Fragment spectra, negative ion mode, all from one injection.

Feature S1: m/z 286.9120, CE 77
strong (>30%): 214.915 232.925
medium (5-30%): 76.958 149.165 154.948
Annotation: Likely inorganic or metal-containing ion. This scan alone may not settle the call. Retention 1013 s.

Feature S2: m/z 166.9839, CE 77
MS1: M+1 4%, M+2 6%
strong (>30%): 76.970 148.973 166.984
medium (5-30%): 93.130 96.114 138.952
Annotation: Likely inorganic or metal-containing ion. Retention 1013 s.

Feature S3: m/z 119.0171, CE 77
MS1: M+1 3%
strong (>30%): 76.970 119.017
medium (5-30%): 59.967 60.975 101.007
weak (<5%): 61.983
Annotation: Tentative composition C4H7O2S-. Likely class: Sulfonyls. Retention 1013 s.
Annotated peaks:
60.975 CHOS-
76.970 CHO2S-
101.007 C4H5OS-
119.017 precursor

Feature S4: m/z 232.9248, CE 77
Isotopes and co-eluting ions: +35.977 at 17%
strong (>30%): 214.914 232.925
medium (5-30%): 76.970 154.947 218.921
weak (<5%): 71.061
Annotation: Likely inorganic or metal-containing ion. Retention 1013 s.

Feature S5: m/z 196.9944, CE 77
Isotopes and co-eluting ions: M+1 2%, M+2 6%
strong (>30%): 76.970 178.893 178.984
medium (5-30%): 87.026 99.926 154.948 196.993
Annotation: Likely inorganic or metal-containing ion. Retention 1013 s.

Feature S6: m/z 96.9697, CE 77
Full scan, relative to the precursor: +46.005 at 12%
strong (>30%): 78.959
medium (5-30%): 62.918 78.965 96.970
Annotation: Tentative composition CH2ClO3-. Retention 1014 s.
Annotated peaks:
78.959 CClO2-
96.970 precursor
Possible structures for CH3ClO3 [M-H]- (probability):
37% chloromethanetriol, OC(O)(O)Cl
63% other

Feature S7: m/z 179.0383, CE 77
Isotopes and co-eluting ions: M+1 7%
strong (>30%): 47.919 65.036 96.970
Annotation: Tentative composition C6H11O4S-. This scan alone may not settle the call. Much of the strong signal is not assigned to this ion. Retention 1014 s.

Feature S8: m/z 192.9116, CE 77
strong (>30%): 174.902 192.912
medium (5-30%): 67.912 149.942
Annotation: Likely inorganic or metal-containing ion. This scan alone may not settle the call. Retention 1014 s.

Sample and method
Sample origin: Escherichia coli
Instrument: Thermo Orbitrap Exploris 240
Time: 2 h
Treatment: untreated growth control
Strain: clinical isolate
Material: bacterial cell pellet
Sample: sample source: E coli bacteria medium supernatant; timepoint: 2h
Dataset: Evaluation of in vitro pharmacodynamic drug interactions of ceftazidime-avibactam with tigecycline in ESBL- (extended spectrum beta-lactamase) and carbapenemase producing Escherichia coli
